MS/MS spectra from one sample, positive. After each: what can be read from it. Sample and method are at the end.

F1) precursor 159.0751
42.0332, 55 C2H4N+ / 69.0470, 47 / 70.0281, 35 / 82.0510, 1000 / 83.0614, 39 / 84.0467, 52 / 95.0596, 691 C5H7N2+ (loss of CH2O2 + H2O) / 97.0383, 83 C4H5N2O+ (loss of C2H6O2) / 98.0454, 70 / 100.0736, 42 C5H10NO+ (loss of CHNO2) / 111.0528, 730 C5H7N2O+ (loss of CH4O2) / 115.0561, 45 / 117.0582, 31 / 130.0642, 145 / 132.0826, 32 / 134.0685, 73
Assignment: [M+H]+ of C6H10N2O3; best candidate, uncertain: 1-(1H-imidazol-4-yl)propane-1,2,3-triol, OCC(O)C(O)c1c[nH]cn1. Likely class: Azoles. (p = 0.65). Observed at 3.1 min.
Chance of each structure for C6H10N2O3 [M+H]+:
  1-(1H-imidazol-4-yl)propane-1,2,3-triol, OCC(O)C(O)c1c[nH]cn1 (0.65)
  1-(1H-imidazol-2-yl)propane-1,2,3-triol, OCC(O)C(O)c1ncc[nH]1 (0.03)
  something else (0.32)

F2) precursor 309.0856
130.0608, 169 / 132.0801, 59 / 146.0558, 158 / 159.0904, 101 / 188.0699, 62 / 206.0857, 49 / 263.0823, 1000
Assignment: Neutral losses: CH2O2 to 263.0823. Candidate ion formulas, none certain: C17H13N2O4+ (score 0.83, explains 92%); C14H17N2O4S+ (score 0.11, explains 100%). If right, neutral C17H12N2O4, [M+H]+. Under C17H13N2O4+: fragments: 263.0823 C16H11N2O2+, 188.0699 C11H10NO2+. Observed at 3.1 min.

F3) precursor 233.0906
70.0629, 22 / 102.0550, 108 C4H8NO2+ / 115.0518, 143 C9H7+ / 115.0589, 29 / 117.0572, 79 / 118.0631, 415 C8H8N+ / 130.0641, 1000 C9H8N+ / 132.0793, 479 C9H10N+ / 142.0647, 351 C10H8N+ (loss of C2H5NO3) / 143.0760, 16 / 143.0903, 64 / 144.0806, 496 C10H10N+ (loss of C2H3NO3) / 146.0582, 576 C9H8NO+ (loss of C3H5NO2) / 158.0835, 293 / 159.0923, 475 C10H11N2+ (loss of C2H2O3) / 160.0717, 67 / 169.0741, 294 C11H9N2+ (loss of CH2O2 + H2O) / 170.0603, 510 C11H8NO+ (loss of CH5NO2) / 187.0889, 118 / 188.0720, 201 / 215.1081, 59
Assignment: [M+H]+ of C12H12N2O3; best candidate, uncertain: O=CNC(Cc1c[nH]c2ccccc12)C(=O)O. Likely class: Carboxylic acids and derivatives. (p = 0.52). Observed at 3.1 min.
Chance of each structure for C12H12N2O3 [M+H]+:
  O=CNC(Cc1c[nH]c2ccccc12)C(=O)O (0.52)
  something else (0.48)

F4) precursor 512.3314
86.0945, 13 / 104.1056, 391 C5H14NO+ / 124.9977, 7 / 166.0620, 8 / 184.0723, 654 C5H15NO4P+ / 258.1125, 22 / 329.2756, 9 / 494.3254, 183 C24H49NO7P+ (loss of H2O) / 512.3359, 1000 C24H51NO8P+ (precursor)
Assignment: Tentatively the lipid LPC 16:0;O (C24H50NO8P, [M+H]+). (p = 0.99). Observed at 3.2 min.

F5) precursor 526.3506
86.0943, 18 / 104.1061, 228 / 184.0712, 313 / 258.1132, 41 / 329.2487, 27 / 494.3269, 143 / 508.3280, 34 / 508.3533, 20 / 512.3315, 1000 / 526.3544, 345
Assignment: Neutral losses: CH4O to 494.3269. Low-mass fragments fit 104.1061 C5H14NO+. Often a marker: 104.1061 (choline); isomers are possible. Candidate ion formulas, none certain: C32H48NO5+ (score 0.32, explains 90%). Observed at 3.2 min.

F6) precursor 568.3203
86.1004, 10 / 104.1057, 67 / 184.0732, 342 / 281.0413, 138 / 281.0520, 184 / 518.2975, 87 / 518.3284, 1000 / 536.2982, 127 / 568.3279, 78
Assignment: Neutral losses: CH4O to 536.2982. Low-mass fragments fit 104.1057 C5H14NO+. Candidate ion formulas, none certain: C26H51NO10P+ (score 0.13, explains 97%). Observed at 3.2 min.

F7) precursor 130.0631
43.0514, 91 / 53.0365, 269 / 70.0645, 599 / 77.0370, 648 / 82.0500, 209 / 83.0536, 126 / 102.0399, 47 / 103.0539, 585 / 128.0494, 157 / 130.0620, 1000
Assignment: Candidate ion formulas, none certain: C9H8N+ (score 0.69, explains 71%). Under C9H8N+: assigned ions: 103.0539 C8H7+, 77.0370 C6H5+, 53.0365 C4H5+. Observed at 3.2 min.

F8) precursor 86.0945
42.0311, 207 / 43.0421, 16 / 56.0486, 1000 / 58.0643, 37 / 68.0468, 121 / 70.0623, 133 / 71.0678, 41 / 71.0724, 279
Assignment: Low-mass fragments fit 56.0486 C3H6N+. Candidate ion formulas, none certain: C5H12N+ (score 0.20, explains 57%). Observed at 3.2 min.

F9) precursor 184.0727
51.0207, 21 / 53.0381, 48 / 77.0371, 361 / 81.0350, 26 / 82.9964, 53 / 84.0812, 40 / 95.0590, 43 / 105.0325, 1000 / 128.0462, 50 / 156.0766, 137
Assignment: Neutral losses: CO to 156.0766. Candidate ion formulas, none certain: C12H10NO+ (score 0.38, explains 64%); C5H15NO4P+ (score 0.09, explains 87%). Observed at 3.2 min.

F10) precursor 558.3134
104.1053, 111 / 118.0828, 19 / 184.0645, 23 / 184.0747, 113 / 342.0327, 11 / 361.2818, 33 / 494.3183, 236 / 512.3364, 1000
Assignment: Ion formula probably C26H50NNaO8P+. Another ion of the same compound would help confirm this. Observed at 3.2 min.

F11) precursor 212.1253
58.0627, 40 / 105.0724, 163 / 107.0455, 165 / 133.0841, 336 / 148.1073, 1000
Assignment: Candidate ion formulas, none certain: C11H18NO3+ (score 0.22, explains 61%). Observed at 3.2 min.

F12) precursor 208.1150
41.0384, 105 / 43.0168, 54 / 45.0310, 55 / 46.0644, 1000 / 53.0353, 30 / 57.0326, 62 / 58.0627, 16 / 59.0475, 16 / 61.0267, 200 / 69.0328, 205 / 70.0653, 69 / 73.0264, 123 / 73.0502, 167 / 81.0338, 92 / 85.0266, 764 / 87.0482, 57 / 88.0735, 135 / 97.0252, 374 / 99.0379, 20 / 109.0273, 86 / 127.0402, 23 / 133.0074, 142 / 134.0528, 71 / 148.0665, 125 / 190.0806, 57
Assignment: Neutral losses: C6H10O5 to 46.0644. Low-mass fragments fit 88.0735 C4H10NO+, 73.0264 C3H5O2+, 70.0653 C4H8N+, 61.0267 C2H5O2+, 57.0326 C3H5O+, 46.0644 C2H8N+, 43.0168 C2H3O+, 41.0384 C3H5+. Observed at 3.2 min.

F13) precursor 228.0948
43.0154, 58 / 69.0442, 123 C3H5N2+ / 84.0814, 27 / 96.0072, 116 C4H2NO2+ / 112.0514, 472 / 141.0642, 1000 C6H9N2O2+ (loss of C3H5NO2) / 169.0573, 58 / 211.0672, 367
Assignment: Ion formula probably C9H14N3O4+. Another ion of the same compound would help confirm this. (p = 0.71). Observed at 3.2 min.

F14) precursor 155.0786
64.0184, 38 / 67.0279, 98 C3H3N2+ (loss of C4H8O2) / 68.0494, 30 / 70.0634, 539 C4H8N+ pyrrolinium (proline/pyrrolidine immonium) / 79.0547, 32 / 81.0670, 76 / 82.0642, 680 C5H8N+ (loss of C2H3NO2) / 93.0670, 12 / 100.0745, 506 C5H10NO+ (loss of C2HNO) / 109.0750, 1000 C6H9N2+ (loss of CH2O2) / 120.0080, 250 / 128.0708, 258 C6H10NO2+ (loss of HCN)
Assignment: [M+H]+ of C7H10N2O2, probably 1-(cyanomethyl)pyrrolidine-2-carboxylic acid, N#CCN1CCCC1C(=O)O. Likely class: Carboxylic acids and derivatives. (p = 0.71). Observed at 3.2 min.
Chance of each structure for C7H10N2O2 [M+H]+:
  1-(cyanomethyl)pyrrolidine-2-carboxylic acid, N#CCN1CCCC1C(=O)O (0.71)
  something else (0.29)

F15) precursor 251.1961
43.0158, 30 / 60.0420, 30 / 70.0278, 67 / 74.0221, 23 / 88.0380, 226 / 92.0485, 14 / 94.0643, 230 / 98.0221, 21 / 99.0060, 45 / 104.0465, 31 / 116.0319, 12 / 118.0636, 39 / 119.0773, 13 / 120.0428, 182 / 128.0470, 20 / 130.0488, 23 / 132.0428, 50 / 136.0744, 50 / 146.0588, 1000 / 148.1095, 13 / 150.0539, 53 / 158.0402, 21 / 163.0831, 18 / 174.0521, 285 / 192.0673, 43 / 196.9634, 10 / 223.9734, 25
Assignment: No annotation. Observed at 3.2 min.

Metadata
Preparation in this study: UPLC-QTOF-MS of vinegar, positive mode.
Study design: Metabolites in vinegar were profiled by UPLC-QTOF-MS.
Method: positive mode UPLC-QTOF
Run type: pooled QC
Dataset: Analysis of metabolites in vinegar using UPLC-Qtof-MS
Tags: vinegar
